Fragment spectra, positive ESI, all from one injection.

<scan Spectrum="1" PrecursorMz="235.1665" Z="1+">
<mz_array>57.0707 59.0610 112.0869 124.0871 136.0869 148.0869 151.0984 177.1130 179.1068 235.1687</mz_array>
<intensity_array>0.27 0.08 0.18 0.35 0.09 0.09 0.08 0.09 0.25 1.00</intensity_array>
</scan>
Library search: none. Formula: undetermined. Fragments with one fitting formula: 148.0869 C8H10N3+, 136.0869 C7H10N3+, 124.0871 C6H10N3+, 112.0869 C5H10N3+, 59.0610 C2H7N2+. tR 11.6 min.

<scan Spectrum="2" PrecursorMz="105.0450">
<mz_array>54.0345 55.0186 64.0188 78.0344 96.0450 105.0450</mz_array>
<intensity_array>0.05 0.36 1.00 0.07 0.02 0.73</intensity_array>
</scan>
Tentative composition C6H5N2+. This scan alone may not settle the call. tR 11.7 min.
Assigned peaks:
  105.0450 C6H5N2+ (precursor)
  78.0344 C5H4N+ (loss of HCN)
  64.0188 C4H2N+ (loss of C2H3N)

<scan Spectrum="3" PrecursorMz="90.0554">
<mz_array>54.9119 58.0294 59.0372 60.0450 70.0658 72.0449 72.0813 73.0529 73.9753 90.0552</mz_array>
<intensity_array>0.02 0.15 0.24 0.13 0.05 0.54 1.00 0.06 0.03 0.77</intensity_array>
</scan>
Tentative composition C3H8NO2+. tR 11.7 min.
Ranked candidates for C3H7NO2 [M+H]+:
  Lactamide, CC(O)C(N)=O 12%
  none of these 88%
Assigned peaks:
  90.0552 C3H8NO2+ (precursor)
  72.0449 C3H6NO+ (loss of H2O)
  60.0450 C2H6NO+ (loss of CH2O)
  58.0294 C2H4NO+ (loss of CH4O)

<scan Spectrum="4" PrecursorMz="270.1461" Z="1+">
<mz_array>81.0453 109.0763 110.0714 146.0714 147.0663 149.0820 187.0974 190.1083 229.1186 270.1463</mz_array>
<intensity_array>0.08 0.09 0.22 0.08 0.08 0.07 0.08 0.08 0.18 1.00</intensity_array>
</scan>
Tentative composition C13H16N7+. This scan alone may not settle the call. tR 11.7 min.
Assigned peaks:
  270.1463 C13H16N7+ (precursor)
  190.1083 C9H12N5+ (loss of C4H4N2)
  187.0974 C10H11N4+ (loss of C3H5N3)
  149.0820 C7H9N4+
  147.0663 C7H7N4+
  146.0714 C8H8N3+
  110.0714 C5H8N3+
  109.0763 C6H9N2+
  81.0453 C4H5N2+

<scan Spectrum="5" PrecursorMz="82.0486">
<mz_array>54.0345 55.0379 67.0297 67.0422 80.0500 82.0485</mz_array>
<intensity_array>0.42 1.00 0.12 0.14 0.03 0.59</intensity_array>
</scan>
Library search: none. Formula: undetermined. Precursor loses HCN to 55.0379. tR 11.7 min.

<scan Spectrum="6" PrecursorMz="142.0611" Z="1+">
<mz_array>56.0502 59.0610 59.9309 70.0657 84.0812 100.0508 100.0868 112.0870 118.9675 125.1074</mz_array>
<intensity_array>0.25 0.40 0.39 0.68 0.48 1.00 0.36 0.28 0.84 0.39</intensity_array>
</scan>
Ion C5H8N3O2+, likely [M+H]+ of C5H7N3O2; structure open. tR 11.7 min.

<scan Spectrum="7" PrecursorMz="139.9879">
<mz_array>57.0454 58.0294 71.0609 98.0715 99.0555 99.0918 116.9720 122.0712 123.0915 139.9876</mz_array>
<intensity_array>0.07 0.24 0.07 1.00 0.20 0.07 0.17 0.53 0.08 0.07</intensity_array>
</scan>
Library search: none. Formula: undetermined. tR 11.7 min.

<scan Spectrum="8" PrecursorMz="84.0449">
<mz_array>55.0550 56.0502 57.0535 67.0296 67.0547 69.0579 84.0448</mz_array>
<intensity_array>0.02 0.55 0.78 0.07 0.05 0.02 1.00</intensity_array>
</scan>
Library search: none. Formula: undetermined. Precursor loses CO to 56.0502. Fragments with one fitting formula: 56.0502 C3H6N+. tR 11.8 min.

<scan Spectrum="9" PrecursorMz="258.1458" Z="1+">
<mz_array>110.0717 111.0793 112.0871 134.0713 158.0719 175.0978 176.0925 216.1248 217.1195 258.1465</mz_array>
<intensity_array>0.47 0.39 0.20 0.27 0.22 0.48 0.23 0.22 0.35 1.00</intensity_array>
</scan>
Tentative composition C12H16N7+. This scan alone may not settle the call. tR 11.8 min.
Assigned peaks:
  258.1465 C12H16N7+ (precursor)
  217.1195 C10H13N6+ (loss of C2H3N)
  216.1248 C11H14N5+ (loss of CH2N2)
  176.0925 C8H10N5+ (loss of C4H6N2)
  175.0978 C9H11N4+ (loss of C3H5N3)
  158.0719 C9H8N3+
  134.0713 C7H8N3+
  112.0871 C5H10N3+
  110.0717 C5H8N3+

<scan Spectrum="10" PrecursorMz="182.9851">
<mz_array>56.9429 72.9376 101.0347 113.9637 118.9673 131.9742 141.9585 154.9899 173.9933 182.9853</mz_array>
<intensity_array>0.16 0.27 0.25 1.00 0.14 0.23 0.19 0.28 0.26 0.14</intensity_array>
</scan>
Likely iron adduct ion: FeC5H7N2O2+. tR 11.8 min.

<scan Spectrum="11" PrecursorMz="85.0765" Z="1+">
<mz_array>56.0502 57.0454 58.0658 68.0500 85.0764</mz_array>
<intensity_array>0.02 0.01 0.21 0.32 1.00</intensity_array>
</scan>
Ion C4H9N2+, likely [M+H]+ of C4H8N2; structure open. tR 11.8 min.
Ranked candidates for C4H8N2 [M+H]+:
  4-aminobutanenitrile, N#CCCCN 11%
  2-methylpropane-1,3-diimine, CC(C=N)C=N 4%
  none of these 85%
Assigned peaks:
  85.0764 C4H9N2+ (precursor)
  68.0500 C4H6N+ (loss of NH3)
  58.0658 C3H8N+ (loss of HCN)
  56.0502 C3H6N+ (loss of CH3N)

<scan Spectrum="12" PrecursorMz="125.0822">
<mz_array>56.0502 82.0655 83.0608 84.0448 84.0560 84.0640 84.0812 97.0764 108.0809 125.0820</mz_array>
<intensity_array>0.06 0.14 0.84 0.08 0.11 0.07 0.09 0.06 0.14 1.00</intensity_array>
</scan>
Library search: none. Formula candidates: C5H9N4+ (score 0.70, explains 55%). If right, neutral C5H8N4, [M+H]+. Under C5H9N4+: assigned ions: 84.0560 C3H6N3+, 83.0608 C4H7N2+, 56.0502 C3H6N+. tR 11.8 min.

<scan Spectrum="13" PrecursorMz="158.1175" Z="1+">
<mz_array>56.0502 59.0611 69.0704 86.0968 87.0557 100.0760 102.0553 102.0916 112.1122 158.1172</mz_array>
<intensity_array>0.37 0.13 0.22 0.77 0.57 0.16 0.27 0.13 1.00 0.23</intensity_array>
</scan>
Ion C8H16NO2+, likely [M+H]+ of C8H15NO2; structure open. tR 11.8 min.
Ranked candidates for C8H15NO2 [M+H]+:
  2-(ethenylamino)-4-methylpentanoic acid, C=CNC(CC(C)C)C(=O)O 13%
  2-methyl-4-(2-methylpropyl)-1,3-oxazolidin-5-one, CC(C)CC1NC(C)OC1=O 4%
  none of these 83%
Assigned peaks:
  158.1172 C8H16NO2+ (precursor)
  112.1122 C7H14N+ (loss of CH2O2)
  102.0916 C5H12NO+ (loss of C3H4O)
  102.0553 C4H8NO2+ (loss of C4H8)
  100.0760 C5H10NO+ (loss of C3H6O)
  86.0968 C5H12N+ (loss of C3H4O2)
  69.0704 C5H9+ (loss of C3H7NO2)
  56.0502 C3H6N+

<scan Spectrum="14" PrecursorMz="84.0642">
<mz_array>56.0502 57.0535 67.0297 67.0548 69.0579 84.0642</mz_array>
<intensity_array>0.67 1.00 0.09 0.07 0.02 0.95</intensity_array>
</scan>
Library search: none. Formula: undetermined. Precursor loses HCN to 57.0535. tR 11.8 min.

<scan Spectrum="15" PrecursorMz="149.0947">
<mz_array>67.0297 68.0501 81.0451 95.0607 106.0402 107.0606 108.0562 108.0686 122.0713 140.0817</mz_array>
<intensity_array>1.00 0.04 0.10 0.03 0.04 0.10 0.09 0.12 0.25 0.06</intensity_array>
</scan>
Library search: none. Formula: undetermined. Fragments with one fitting formula: 122.0713 C6H8N3+, 107.0606 C6H7N2+, 81.0451 C4H5N2+. tR 11.9 min.

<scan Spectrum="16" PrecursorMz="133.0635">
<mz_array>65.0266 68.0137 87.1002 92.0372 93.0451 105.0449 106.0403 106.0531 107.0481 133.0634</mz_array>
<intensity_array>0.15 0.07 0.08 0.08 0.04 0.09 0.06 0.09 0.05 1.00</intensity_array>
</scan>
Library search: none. Formula: undetermined. Precursor loses HCN to 106.0531. Fragments with one fitting formula: 106.0403 C5H4N3+, 105.0449 C6H5N2+, 93.0451 C5H5N2+. tR 11.9 min.

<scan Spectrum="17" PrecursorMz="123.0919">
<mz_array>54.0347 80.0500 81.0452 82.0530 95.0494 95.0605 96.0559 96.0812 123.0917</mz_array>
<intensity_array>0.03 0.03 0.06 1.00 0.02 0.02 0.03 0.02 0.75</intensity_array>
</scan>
Ion C7H11N2+, likely [M+H]+ of C7H10N2; structure open. tR 11.9 min.
Ranked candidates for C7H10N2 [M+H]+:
  N-prop-2-enyl-1H-pyrrol-2-amine, C=CCNc1ccc[nH]1 13%
  N-prop-2-enyl-1H-pyrrol-3-amine, C=CCNc1cc[nH]c1 11%
  N-prop-2-enylpyrrol-1-amine, C=CCNn1cccc1 4%
  none of these 72%
Assigned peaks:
  123.0917 C7H11N2+ (precursor)
  81.0452 C4H5N2+ (loss of C3H6)

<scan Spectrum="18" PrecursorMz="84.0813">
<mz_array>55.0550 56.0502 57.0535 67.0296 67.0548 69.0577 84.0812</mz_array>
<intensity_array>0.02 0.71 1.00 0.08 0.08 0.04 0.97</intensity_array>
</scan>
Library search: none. Formula: undetermined. Precursor loses C2H4 to 56.0502. Fragments with one fitting formula: 67.0548 C5H7+. tR 11.9 min.

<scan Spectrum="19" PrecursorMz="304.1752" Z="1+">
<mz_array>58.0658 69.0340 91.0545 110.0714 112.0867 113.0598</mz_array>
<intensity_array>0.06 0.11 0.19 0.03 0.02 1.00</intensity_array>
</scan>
Likely C=C(C)C(=O)OCCOCCOCCOC(=O)C(=C)C (C14H22O6, [M+NH4]+). Class: Carboxylic acids and derivatives. tR 11.9 min.
Ranked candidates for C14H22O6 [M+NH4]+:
  C=C(C)C(=O)OCCOCCOCCOC(=O)C(=C)C 75%
  none of these 25%
Assigned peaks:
  113.0598 C6H9O2+ (piece *CCOC(=O)C(=C)C)
  91.0545 C7H7+
  69.0340 C4H5O+ (piece *C(=O)C(=C)C)

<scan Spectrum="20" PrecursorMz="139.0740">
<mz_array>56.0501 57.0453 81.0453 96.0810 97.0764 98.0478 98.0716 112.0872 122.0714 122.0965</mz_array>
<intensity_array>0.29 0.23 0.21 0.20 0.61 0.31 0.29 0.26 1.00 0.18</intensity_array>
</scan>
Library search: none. Formula: undetermined. Fragments with one fitting formula: 122.0714 C6H8N3+, 98.0716 C4H8N3+, 97.0764 C5H9N2+, 81.0453 C4H5N2+. tR 11.9 min.

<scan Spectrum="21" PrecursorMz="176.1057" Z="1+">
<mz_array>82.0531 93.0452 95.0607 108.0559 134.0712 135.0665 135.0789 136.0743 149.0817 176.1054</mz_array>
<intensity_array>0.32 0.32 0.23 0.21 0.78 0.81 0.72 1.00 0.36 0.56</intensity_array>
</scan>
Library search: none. Formula: undetermined. Fragments with one fitting formula: 135.0665 C6H7N4+, 134.0712 C7H8N3+, 108.0559 C5H6N3+. tR 11.9 min.

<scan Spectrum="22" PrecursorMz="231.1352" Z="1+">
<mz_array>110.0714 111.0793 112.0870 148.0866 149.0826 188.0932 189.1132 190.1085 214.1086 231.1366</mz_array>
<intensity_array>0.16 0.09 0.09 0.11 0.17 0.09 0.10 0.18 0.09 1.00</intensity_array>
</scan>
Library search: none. Formula candidates: C11H15N6+ (score 0.73, explains 92%). Under C11H15N6+: fragments: 214.1086 C11H12N5+, 190.1085 C9H12N5+, 189.1132 C10H13N4+, 188.0932 C9H10N5+, 149.0826 C7H9N4+, 148.0866 C8H10N3+, 112.0870 C5H10N3+, 110.0714 C5H8N3+. Precursor loses NH3 to 214.1086. tR 11.9 min.

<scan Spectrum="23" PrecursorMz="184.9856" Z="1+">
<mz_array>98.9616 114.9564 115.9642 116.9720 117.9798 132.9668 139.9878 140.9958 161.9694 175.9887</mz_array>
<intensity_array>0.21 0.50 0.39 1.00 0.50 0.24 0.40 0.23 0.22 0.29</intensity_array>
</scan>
Reads as inorganic or metal-containing ion. tR 11.9 min.

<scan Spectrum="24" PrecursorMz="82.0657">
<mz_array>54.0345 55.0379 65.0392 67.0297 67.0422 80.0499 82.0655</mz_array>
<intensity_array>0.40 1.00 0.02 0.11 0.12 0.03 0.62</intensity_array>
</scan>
Ion C5H8N+, likely [M+H]+ of C5H7N; structure open. tR 11.9 min.

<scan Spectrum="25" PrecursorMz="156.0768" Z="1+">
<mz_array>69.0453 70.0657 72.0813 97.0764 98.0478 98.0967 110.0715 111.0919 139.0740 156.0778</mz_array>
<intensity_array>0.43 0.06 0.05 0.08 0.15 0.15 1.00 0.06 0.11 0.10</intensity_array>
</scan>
Ion C6H10N3O2+, likely [M+H]+ of C6H9N3O2; structure open. tR 11.9 min.
Ranked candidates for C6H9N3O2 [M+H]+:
  histidine, NC(Cc1c[nH]cn1)C(=O)O 13%
  3-(1-Pyrazolyl)-alanine, NC(Cn1cccn1)C(=O)O 7%
  2-(pyrazol-1-ylamino)propanoic acid, CC(Nn1cccn1)C(=O)O 7%
  none of these 73%
Assigned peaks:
  156.0778 C6H10N3O2+ (precursor)
  139.0740 C6H9N3O+•
  110.0715 C5H8N3+ (loss of CH2O2)
  97.0764 C5H9N2+ (loss of CHNO2)
  72.0813 C4H10N+ (loss of C2N2O2)
  70.0657 C4H8N+ (loss of C2H2N2O2)
  69.0453 C3H5N2+ (loss of C3H5NO2)

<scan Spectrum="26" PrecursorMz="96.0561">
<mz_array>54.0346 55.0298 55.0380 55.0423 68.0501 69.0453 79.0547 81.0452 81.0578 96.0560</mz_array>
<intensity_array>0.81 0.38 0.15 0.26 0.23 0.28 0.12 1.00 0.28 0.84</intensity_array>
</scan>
Tentative composition C4H6N3+. tR 11.9 min.

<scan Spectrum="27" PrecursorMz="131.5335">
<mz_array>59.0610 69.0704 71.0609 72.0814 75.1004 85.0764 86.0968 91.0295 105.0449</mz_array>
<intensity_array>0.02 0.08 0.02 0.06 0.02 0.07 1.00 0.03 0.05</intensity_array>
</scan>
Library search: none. Formula: undetermined. tR 11.9 min.

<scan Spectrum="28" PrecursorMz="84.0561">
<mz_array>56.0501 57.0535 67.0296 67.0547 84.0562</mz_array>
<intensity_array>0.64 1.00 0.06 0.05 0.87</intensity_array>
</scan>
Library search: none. Formula: undetermined. Fragments with one fitting formula: 67.0296 C3H3N2+, 56.0501 C3H6N+. tR 12.0 min.

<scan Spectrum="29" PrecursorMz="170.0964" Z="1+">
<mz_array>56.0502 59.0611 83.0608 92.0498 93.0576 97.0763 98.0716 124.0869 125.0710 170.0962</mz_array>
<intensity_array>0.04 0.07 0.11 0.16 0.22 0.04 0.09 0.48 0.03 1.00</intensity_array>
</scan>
Composition C12H12N+; not identified further. tR 12.0 min.

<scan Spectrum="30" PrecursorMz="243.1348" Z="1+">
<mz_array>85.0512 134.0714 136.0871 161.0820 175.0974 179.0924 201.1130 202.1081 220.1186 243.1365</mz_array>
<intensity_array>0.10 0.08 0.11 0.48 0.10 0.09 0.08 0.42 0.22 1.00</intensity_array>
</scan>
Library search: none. Formula: undetermined. Fragments with one fitting formula: 161.0820 C8H9N4+, 136.0871 C7H10N3+, 134.0714 C7H8N3+. tR 12.0 min.

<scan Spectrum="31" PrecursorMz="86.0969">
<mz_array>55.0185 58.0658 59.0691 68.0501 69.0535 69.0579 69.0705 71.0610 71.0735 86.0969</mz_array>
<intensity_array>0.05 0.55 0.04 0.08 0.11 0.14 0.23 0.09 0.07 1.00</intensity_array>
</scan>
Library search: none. Formula: undetermined. Precursor loses NH3 to 69.0705, C2H4 to 58.0658. Fragments with one fitting formula: 69.0705 C5H9+. tR 12.0 min.

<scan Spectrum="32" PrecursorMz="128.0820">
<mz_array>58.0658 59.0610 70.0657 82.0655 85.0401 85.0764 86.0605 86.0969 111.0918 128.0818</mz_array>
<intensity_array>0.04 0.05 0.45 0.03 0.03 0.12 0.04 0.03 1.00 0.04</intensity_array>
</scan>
Tentative composition C5H10N3O+. Much of the strong signal is not assigned to this ion. tR 12.0 min.

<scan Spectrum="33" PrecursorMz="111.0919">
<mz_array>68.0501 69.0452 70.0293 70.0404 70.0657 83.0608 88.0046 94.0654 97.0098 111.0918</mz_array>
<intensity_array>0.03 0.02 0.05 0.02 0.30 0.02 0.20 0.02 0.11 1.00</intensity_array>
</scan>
Composition C6H11N2+; not identified further. tR 12.0 min.

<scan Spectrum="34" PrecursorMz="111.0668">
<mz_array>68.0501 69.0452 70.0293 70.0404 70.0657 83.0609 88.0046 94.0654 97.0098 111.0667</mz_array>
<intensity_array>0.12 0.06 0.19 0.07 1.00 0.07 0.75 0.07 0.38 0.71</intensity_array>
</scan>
Tentative composition C4H7N4+. May be an in-source fragment. tR 12.0 min.

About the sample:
MS platform: Q Exactive Plus
Preparation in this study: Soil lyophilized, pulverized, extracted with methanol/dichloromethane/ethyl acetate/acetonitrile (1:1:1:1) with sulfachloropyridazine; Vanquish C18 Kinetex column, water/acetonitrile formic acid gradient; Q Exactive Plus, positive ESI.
Sample metadata: method: C18 reverse phase, positive mode, Q Exactive Plus; run type: standard; extract: methanol/dichloromethane/ethyl acetate/acetonitrile 1:1:1:1
Project: Universtiy of Oklahoma USA soils 2019
Repository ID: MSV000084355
